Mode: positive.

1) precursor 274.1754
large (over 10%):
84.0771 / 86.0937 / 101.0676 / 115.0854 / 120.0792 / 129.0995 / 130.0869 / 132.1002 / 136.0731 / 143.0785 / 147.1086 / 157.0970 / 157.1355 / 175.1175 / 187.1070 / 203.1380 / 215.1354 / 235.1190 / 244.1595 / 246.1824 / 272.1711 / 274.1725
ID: Small ions: 115.0854 C5H11N2O+. No formula scored well. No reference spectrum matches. tR 116 s.

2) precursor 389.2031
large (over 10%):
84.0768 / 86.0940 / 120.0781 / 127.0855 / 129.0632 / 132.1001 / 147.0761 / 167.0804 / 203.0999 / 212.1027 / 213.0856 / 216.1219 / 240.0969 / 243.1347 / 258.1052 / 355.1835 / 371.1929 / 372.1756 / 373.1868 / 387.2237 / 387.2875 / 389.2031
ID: Ion formula probably C16H29N4O7+. Estimated probability 0.55. tR 117 s.
Ranked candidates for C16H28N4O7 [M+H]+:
  14% Gln-Glu-Ile, CCC(C)C(NC(=O)C(CCC(=O)O)NC(=O)C(N)CCC(N)=O)C(=O)O
  3% Glu-Gln-Ile, CCC(C)C(NC(=O)C(CCC(N)=O)NC(=O)C(N)CCC(=O)O)C(=O)O
  83% not listed
Assigned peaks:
  127.0855 C6H11N2O+
  147.0761 C5H11N2O3+
  167.0804 C8H11N2O2+
  212.1027 C9H14N3O3+
  213.0856 C9H13N2O4+
  216.1219 C10H18NO4+
  240.0969 C10H14N3O4+
  243.1347 C14H17N3O+•
  371.1929 C16H27N4O6+ (loss of H2O)
  372.1756 C16H26N3O7+ (loss of NH3)
  389.2031 C16H29N4O7+ (precursor)

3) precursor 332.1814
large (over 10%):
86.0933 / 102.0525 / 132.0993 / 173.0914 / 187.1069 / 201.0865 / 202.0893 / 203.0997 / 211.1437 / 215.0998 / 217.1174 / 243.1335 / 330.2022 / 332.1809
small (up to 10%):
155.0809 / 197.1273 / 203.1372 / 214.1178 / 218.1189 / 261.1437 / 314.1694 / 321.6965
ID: C14H26N3O6+; most likely C14H25N3O6 as [M+H]+. No structure assigned. Estimated probability 0.98. tR 118 s.
Ranked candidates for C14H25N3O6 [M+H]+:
  7% Glu-Ala-Leu, CC(C)CC(NC(=O)C(C)NC(=O)C(N)CCC(=O)O)C(=O)O
  4% Glu-Ala-Ile, CCC(C)C(NC(=O)C(C)NC(=O)C(N)CCC(=O)O)C(=O)O
  89% not listed
Assigned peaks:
  155.0809 C7H11N2O2+
  173.0914 C7H13N2O3+
  187.1069 C8H15N2O3+
  197.1273 C10H17N2O2+
  201.0865 C8H13N2O4+
  203.1372 C9H19N2O3+
  211.1437 C11H19N2O2+
  214.1178 C9H16N3O3+
  217.1174 C9H17N2O4+
  243.1335 C11H19N2O4+ (loss of C3H7NO2)
  261.1437 C11H21N2O5+ (loss of C3H5NO)
  314.1694 C14H24N3O5+ (loss of H2O)
  332.1809 C14H26N3O6+ (precursor)

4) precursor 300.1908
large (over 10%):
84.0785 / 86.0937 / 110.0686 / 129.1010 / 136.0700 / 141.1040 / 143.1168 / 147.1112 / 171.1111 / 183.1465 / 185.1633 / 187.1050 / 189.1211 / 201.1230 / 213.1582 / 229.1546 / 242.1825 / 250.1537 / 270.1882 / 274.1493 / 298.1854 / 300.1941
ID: Small ions: 147.1112 C6H15N2O2+. No formula scored well. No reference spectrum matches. tR 118 s.

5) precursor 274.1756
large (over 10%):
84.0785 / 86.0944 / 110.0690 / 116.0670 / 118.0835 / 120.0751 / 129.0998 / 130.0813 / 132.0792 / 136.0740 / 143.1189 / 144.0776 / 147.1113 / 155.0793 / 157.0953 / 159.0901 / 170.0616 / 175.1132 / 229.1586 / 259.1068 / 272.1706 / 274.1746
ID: Ion formula probably C12H24N3O4+. tR 119 s.

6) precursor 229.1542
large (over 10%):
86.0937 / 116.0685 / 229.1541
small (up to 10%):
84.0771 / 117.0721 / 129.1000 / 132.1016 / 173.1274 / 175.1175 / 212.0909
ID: Ion formula C11H21N2O3+; adduct and structure open. A better scan would help confirm this. tR 120 s.

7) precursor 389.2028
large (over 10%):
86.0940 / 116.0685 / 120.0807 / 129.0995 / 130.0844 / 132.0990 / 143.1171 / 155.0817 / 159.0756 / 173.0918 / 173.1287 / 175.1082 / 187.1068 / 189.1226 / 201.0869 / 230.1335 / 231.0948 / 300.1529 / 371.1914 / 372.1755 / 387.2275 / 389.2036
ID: C16H29N4O7+; most likely C16H28N4O7 as [M+H]+. No structure assigned. A better scan would help confirm this. Estimated probability 0.81. tR 120 s.
Ranked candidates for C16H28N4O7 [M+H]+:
  12% Glu-Gln-Ile, CCC(C)C(NC(=O)C(CCC(N)=O)NC(=O)C(N)CCC(=O)O)C(=O)O
  5% Glu-Gln-Leu, CC(C)CC(NC(=O)C(CCC(N)=O)NC(=O)C(N)CCC(=O)O)C(=O)O
  4% CCC(C)C(NC(=O)C(C)NC(=O)CNC(=O)C(N)CCC(=O)O)C(=O)O (in silico)
  3% Gln-Glu-Leu, CC(C)CC(NC(=O)C(CCC(=O)O)NC(=O)C(N)CCC(N)=O)C(=O)O
  3% CC(C)CC(NC(=O)C(C)NC(=O)CNC(=O)C(N)CCC(=O)O)C(=O)O (in silico)
  73% not listed
Assigned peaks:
  120.0807 C8H10N+
  143.1171 C7H15N2O+
  155.0817 C7H11N2O2+
  159.0756 C6H11N2O3+
  173.0918 C7H13N2O3+
  173.1287 C8H17N2O2+
  187.1068 C8H15N2O3+
  189.1226 C8H17N2O3+
  201.0869 C8H13N2O4+
  300.1529 C13H22N3O5+ (loss of C3H7NO2)
  371.1914 C16H27N4O6+ (loss of H2O)
  372.1755 C16H26N3O7+ (loss of NH3)
  389.2036 C16H29N4O7+ (precursor)

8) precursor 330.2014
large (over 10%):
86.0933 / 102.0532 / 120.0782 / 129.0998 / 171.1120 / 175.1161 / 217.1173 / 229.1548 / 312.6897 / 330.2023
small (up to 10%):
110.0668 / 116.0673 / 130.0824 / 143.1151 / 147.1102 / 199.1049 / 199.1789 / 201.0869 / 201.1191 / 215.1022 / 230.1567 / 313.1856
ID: Ion formula C15H28N3O5+; adduct and structure open. A better scan would help confirm this. tR 121 s.

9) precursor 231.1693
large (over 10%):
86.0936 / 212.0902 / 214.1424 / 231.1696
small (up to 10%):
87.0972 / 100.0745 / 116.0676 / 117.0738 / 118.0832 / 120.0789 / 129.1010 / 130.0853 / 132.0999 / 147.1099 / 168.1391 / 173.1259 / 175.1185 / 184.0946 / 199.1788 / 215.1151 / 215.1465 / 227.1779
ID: Ion formula C11H23N2O3+; adduct and structure open. A better scan would help confirm this. tR 122 s.

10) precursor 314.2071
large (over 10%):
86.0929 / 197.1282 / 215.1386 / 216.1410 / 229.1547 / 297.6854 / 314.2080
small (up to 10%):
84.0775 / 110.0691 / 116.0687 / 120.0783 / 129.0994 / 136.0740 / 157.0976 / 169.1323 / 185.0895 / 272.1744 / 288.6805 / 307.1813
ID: C15H28N3O4+; most likely C15H27N3O4 as [M+H]+. No structure assigned. A better scan would help confirm this. Estimated probability 0.91. tR 122 s.
Assigned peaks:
  169.1323 C9H17N2O+
  197.1282 C10H17N2O2+
  215.1386 C10H19N2O3+ (loss of C5H9NO)
  229.1547 C11H21N2O3+ (loss of C4H7NO)
  314.2080 C15H28N3O4+ (precursor)

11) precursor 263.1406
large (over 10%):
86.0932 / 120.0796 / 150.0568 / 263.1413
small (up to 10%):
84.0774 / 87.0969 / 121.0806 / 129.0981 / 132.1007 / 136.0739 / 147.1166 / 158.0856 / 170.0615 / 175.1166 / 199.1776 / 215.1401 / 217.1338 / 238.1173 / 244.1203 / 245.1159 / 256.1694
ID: Ion formula C11H23N2O3S+; adduct and structure open. A better scan would help confirm this. tR 122 s.

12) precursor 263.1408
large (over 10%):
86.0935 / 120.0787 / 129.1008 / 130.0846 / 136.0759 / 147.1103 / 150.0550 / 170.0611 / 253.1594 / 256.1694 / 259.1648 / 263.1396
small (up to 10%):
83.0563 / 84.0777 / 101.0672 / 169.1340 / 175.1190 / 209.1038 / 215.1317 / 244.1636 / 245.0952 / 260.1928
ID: Ion formula C11H23N2O3S+; adduct and structure open. A better scan would help confirm this. tR 123 s.

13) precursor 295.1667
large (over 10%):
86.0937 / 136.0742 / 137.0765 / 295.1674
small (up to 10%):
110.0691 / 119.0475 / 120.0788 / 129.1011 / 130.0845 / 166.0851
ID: [M+H]+ of C15H22N2O4; a weak lead is H-Tyr-Ile-OH, CCC(C)C(NC(=O)C(N)Cc1ccc(O)cc1)C(=O)O or something close to it. Estimated probability 0.61. tR 123 s.
Ranked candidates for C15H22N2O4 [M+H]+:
  20% H-Tyr-Ile-OH, CCC(C)C(NC(=O)C(N)Cc1ccc(O)cc1)C(=O)O
  9% H-Tyr-Leu-OH, CC(C)CC(NC(=O)C(N)Cc1ccc(O)cc1)C(=O)O
  71% not listed
Assigned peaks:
  129.1011 C6H13N2O+
  136.0742 C8H10NO+
  166.0851 C9H12NO2+
  295.1674 C15H23N2O4+ (precursor)

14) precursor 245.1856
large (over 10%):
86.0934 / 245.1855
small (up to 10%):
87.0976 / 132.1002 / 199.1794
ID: Ion formula C12H25N2O3+; adduct and structure open. A better scan would help confirm this. tR 128 s.

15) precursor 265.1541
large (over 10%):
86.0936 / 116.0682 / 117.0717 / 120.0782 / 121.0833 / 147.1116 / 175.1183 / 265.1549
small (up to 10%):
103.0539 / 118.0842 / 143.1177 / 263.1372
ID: C14H21N2O3+; most likely C14H20N2O3 as [M+H]+. No structure assigned. A better scan would help confirm this. Estimated probability 0.86. tR 129 s.
Ranked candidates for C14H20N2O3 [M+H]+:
  12% Phenylalanylvaline, CC(C)C(NC(=O)C(N)Cc1ccccc1)C(=O)O
  88% not listed
Assigned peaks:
  103.0539 C8H7+
  143.1177 C7H15N2O+
  147.1116 C6H15N2O2+
  265.1549 C14H21N2O3+ (precursor)

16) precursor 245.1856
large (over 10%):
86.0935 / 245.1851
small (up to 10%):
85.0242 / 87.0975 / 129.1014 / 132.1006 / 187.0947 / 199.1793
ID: Ion formula C12H25N2O3+; adduct and structure open. A better scan would help confirm this. tR 130 s.

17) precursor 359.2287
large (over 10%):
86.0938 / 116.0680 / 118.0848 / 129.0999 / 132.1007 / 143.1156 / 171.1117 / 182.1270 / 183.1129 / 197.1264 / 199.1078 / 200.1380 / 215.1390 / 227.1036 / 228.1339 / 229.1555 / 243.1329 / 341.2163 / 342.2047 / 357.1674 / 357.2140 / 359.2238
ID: C16H31N4O5+; most likely C16H30N4O5 as [M+H]+. No structure assigned. Estimated probability 0.93. tR 130 s.
Assigned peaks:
  132.1007 C6H14NO2+
  171.1117 C8H15N2O2+
  182.1270 C9H16N3O+
  183.1129 C9H15N2O2+
  197.1264 C10H17N2O2+
  199.1078 C9H15N2O3+
  200.1380 C9H18N3O2+
  215.1390 C10H19N2O3+
  227.1036 C13H13N3O+•
  228.1339 C10H18N3O3+
  229.1555 C14H19N3+•
  243.1329 C11H19N2O4+
  341.2163 C16H29N4O4+ (loss of H2O)
  359.2238 C16H31N4O5+ (precursor)

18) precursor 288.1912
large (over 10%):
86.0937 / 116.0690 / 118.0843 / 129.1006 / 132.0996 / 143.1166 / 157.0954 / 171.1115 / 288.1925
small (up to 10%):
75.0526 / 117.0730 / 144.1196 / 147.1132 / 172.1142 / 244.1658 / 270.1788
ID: C13H26N3O4+; most likely C13H25N3O4 as [M+H]+. No structure assigned. A better scan would help confirm this. Estimated probability 0.73. tR 131 s.
Ranked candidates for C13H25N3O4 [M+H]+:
  12% Gly-Ile-Val, CCC(C)C(NC(=O)CN)C(=O)NC(C(=O)O)C(C)C
  7% Val-Gly-Ile, CCC(C)C(NC(=O)CNC(=O)C(N)C(C)C)C(=O)O
  4% Gly-Val-Ile, CCC(C)C(NC(=O)C(NC(=O)CN)C(C)C)C(=O)O
  3% Ile-Gly-Val, CCC(C)C(N)C(=O)NCC(=O)NC(C(=O)O)C(C)C
  3% Val-Gly-Leu, CC(C)CC(NC(=O)CNC(=O)C(N)C(C)C)C(=O)O
  71% not listed
Assigned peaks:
  143.1166 C7H15N2O+
  147.1132 C6H15N2O2+
  171.1115 C8H15N2O2+
  270.1788 C13H24N3O3+ (loss of H2O)
  288.1925 C13H26N3O4+ (precursor)

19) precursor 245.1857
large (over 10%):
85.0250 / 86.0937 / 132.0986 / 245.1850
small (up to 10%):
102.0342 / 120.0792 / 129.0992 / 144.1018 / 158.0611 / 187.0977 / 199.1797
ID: Ion formula C12H25N2O3+; adduct and structure open. A better scan would help confirm this. Some main peaks are unassigned, so the spectrum may be mixed. tR 131 s.

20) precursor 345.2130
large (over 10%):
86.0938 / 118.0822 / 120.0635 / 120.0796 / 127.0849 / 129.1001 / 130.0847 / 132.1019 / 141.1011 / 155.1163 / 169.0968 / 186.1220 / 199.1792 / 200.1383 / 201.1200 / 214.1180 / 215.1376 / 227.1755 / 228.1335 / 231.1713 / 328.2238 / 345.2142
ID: C15H29N4O5+; most likely C15H28N4O5 as [M+H]+. No structure assigned. Estimated probability 0.98. tR 131 s.
Ranked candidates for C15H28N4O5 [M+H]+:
  7% Asn-Val-Ile, CCC(C)C(NC(=O)C(NC(=O)C(N)CC(N)=O)C(C)C)C(=O)O
  5% Asn-Val-Leu, CC(C)CC(NC(=O)C(NC(=O)C(N)CC(N)=O)C(C)C)C(=O)O
  3% Asn-Ile-Val, CCC(C)C(NC(=O)C(N)CC(N)=O)C(=O)NC(C(=O)O)C(C)C
  85% not listed
Assigned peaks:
  120.0796 C8H10N+
  132.1019 C6H14NO2+
  141.1011 C7H13N2O+
  155.1163 C8H15N2O+
  169.0968 C8H13N2O2+
  186.1220 C8H16N3O2+
  199.1792 C11H23N2O+
  200.1383 C9H18N3O2+
  214.1180 C9H16N3O3+
  215.1376 C10H19N2O3+
  227.1755 C12H23N2O2+
  228.1335 C10H18N3O3+
  231.1713 C14H21N3+•
  345.2142 C15H29N4O5+ (precursor)

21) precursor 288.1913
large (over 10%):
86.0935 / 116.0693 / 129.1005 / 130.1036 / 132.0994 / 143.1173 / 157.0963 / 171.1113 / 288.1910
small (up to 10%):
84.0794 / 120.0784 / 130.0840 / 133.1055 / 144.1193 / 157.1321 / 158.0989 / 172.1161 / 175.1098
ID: C13H26N3O4+; most likely C13H25N3O4 as [M+H]+. No structure assigned. A better scan would help confirm this. Estimated probability 0.74. tR 132 s.
Ranked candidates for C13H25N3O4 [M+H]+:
  12% Gly-Ile-Val, CCC(C)C(NC(=O)CN)C(=O)NC(C(=O)O)C(C)C
  7% Val-Gly-Ile, CCC(C)C(NC(=O)CNC(=O)C(N)C(C)C)C(=O)O
  4% Gly-Val-Ile, CCC(C)C(NC(=O)C(NC(=O)CN)C(C)C)C(=O)O
  3% Ile-Gly-Val, CCC(C)C(N)C(=O)NCC(=O)NC(C(=O)O)C(C)C
  3% Val-Gly-Leu, CC(C)CC(NC(=O)CNC(=O)C(N)C(C)C)C(=O)O
  71% not listed
Assigned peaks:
  84.0794 C5H10N+
  116.0693 C5H10NO2+
  143.1173 C7H15N2O+
  157.0963 C7H13N2O2+
  157.1321 C8H17N2O+
  171.1113 C8H15N2O2+
  288.1910 C13H26N3O4+ (precursor)

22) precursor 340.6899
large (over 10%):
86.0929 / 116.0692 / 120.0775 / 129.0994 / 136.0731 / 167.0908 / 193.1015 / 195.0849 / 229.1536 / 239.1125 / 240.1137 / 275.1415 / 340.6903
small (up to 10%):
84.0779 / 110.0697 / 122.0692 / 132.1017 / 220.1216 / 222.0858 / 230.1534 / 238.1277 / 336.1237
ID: Small ions: 132.1017 C6H14NO2+, 116.0692 C5H10NO2+. No formula scored well. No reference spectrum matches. tR 133 s.

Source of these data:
Sample origin: Mus musculus
Instrument: maXis
Genotype: Iga knockout
Treatment: high-fat diet
Extract: ethanol-water (9:1)
Health: NASH, HCC, no IgA
Material: feces
Method: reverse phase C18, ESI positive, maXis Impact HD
Strain: C57Bl/6
Antibiotics: none
Time: 11 months
Project: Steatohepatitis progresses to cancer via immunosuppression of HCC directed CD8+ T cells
